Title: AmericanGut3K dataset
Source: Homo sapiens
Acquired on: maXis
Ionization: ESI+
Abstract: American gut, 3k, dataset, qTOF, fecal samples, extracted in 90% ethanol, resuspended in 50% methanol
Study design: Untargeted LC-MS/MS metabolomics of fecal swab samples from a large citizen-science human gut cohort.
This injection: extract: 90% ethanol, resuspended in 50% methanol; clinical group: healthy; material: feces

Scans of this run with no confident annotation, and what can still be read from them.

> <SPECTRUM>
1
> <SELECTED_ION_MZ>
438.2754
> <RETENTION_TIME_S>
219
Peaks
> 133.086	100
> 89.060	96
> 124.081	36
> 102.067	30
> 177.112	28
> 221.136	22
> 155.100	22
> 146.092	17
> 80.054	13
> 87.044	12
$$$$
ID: Fragments with one fitting formula: 89.060 C4H9O2+, 87.044 C4H7O2+. Possible markers: 89.060 (polyethylene glycol unit).

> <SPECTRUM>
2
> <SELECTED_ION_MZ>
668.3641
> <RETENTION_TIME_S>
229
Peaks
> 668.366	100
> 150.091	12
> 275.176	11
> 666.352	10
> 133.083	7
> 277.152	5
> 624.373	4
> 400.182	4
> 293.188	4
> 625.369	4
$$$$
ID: Mass differences fit CO2 to 624.373. Fragments with one fitting formula: 150.091 C9H12NO+.

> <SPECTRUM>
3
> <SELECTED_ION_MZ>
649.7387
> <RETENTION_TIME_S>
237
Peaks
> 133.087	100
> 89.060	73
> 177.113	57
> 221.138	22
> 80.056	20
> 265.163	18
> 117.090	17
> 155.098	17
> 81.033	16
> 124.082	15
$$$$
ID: Fragments with one fitting formula: 89.060 C4H9O2+. Possible markers: 89.060 (polyethylene glycol unit).

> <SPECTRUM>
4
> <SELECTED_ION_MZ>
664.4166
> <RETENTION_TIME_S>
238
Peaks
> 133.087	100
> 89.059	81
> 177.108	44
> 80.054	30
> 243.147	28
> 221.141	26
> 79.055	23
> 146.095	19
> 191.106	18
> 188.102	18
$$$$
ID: Fragments with one fitting formula: 89.059 C4H9O2+, 79.055 C6H7+. Possible markers: 89.059 (polyethylene glycol unit).

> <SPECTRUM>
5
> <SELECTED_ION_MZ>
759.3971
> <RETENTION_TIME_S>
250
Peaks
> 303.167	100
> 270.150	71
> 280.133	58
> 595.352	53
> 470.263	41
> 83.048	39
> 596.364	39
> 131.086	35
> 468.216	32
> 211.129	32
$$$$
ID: Fragments with one fitting formula: 131.086 C10H11+.

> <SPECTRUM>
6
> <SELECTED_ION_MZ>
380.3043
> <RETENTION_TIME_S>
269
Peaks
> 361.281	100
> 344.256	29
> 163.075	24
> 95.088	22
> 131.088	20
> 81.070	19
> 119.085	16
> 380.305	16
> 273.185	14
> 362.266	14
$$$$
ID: Fragments with one fitting formula: 119.085 C9H11+, 81.070 C6H9+.

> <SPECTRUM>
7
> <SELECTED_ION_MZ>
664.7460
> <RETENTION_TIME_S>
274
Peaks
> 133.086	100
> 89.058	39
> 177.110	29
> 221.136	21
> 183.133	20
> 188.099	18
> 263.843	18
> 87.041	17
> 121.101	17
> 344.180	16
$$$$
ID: Fragments with one fitting formula: 121.101 C9H13+, 89.058 C4H9O2+. Possible markers: 89.058 (polyethylene glycol unit).

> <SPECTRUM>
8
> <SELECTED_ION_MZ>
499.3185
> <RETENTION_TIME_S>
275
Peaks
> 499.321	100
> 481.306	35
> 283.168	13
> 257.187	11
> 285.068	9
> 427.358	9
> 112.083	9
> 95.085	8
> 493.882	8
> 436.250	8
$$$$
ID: Mass differences fit H2O to 481.306. Fragments with one fitting formula: 95.085 C7H11+.

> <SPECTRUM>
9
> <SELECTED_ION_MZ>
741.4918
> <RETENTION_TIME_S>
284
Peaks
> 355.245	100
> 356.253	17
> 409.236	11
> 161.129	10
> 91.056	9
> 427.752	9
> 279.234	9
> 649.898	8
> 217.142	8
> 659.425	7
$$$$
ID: Unassigned.

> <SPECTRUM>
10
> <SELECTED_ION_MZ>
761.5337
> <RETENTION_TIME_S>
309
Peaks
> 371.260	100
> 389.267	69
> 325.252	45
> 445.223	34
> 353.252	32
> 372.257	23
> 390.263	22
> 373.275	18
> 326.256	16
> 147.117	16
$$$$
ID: Fragments with one fitting formula: 147.117 C11H15+.

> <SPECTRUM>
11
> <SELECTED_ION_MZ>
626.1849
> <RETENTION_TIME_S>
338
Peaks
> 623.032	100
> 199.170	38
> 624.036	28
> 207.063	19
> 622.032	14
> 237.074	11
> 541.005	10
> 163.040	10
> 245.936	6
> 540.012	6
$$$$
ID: Best ion formula, uncertain: C31H32NO13+. Another ion of the same compound would help confirm this. Much of the strong signal is not assigned to this ion.

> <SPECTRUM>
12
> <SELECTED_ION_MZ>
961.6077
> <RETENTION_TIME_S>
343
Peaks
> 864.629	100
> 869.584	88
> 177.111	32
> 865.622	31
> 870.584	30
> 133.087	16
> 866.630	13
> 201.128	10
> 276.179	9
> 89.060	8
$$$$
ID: Fragments with one fitting formula: 89.060 C4H9O2+.

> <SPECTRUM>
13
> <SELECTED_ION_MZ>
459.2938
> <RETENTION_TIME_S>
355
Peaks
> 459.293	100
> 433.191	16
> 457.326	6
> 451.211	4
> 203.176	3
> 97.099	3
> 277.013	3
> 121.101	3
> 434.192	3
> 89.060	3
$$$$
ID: Fragments with one fitting formula: 121.101 C9H13+, 89.060 C4H9O2+. Possible markers: 89.060 (polyethylene glycol unit).

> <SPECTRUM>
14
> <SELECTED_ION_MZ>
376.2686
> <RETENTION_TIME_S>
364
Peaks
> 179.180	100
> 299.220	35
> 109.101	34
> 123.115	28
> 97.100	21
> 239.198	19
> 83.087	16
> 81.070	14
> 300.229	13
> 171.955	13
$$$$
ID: Best ion formula, uncertain: C19H38NO6+. Confidence 0.82.
Annotated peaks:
- 81.070: C6H9+
- 97.100: C7H13+
- 109.101: C8H13+
- 179.180: C13H23+
- 239.198: C15H27O2+
- 299.220: C17H31O4+

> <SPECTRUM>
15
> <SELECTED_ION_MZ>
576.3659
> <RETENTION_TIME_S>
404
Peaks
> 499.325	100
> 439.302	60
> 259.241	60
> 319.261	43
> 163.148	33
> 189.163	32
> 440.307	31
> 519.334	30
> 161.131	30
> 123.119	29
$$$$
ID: Fragments with one fitting formula: 163.148 C12H19+.

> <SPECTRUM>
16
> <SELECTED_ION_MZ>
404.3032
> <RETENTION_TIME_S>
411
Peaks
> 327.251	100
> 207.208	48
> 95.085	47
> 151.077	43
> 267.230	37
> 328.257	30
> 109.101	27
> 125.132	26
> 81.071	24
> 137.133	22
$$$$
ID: Fragments with one fitting formula: 137.133 C10H17+, 125.132 C9H17+, 109.101 C8H13+, 95.085 C7H11+.

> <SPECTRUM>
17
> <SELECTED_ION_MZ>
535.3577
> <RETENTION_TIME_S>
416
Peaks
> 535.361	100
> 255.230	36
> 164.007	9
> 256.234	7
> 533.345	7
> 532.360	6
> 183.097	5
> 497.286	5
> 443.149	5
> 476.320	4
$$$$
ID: Unassigned.

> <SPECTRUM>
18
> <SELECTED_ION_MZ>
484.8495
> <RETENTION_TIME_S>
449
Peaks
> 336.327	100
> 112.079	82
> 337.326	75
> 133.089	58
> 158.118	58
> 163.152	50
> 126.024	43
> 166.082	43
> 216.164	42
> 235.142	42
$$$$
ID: Fragments with one fitting formula: 158.118 C8H16NO2+.

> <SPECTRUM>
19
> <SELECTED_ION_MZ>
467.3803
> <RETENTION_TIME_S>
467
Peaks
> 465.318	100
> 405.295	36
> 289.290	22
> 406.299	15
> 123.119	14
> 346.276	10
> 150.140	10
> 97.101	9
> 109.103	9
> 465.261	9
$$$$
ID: Fragments with one fitting formula: 97.101 C7H13+.

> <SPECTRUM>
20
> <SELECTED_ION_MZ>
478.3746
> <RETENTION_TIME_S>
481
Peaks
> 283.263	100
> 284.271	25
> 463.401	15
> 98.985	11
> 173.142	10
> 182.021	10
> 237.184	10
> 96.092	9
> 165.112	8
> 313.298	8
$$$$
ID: Best ion formula, uncertain: C25H52NO7+. Another ion of the same compound would help confirm this. Confidence 0.51.
Annotated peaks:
- 165.112: C7H17O4+
- 237.184: C15H25O2+
- 283.263: C18H35O2+

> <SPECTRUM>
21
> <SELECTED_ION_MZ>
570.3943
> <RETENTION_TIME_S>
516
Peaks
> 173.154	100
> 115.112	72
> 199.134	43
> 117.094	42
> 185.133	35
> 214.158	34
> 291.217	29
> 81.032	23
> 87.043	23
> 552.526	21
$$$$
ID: Fragments with one fitting formula: 173.154 C10H21O2+, 87.043 C4H7O2+.

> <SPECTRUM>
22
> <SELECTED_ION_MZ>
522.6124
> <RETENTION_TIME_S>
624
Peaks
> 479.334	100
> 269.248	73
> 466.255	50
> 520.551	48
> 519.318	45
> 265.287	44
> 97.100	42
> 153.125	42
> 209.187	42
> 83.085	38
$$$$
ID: Fragments with one fitting formula: 97.100 C7H13+, 83.085 C6H11+.
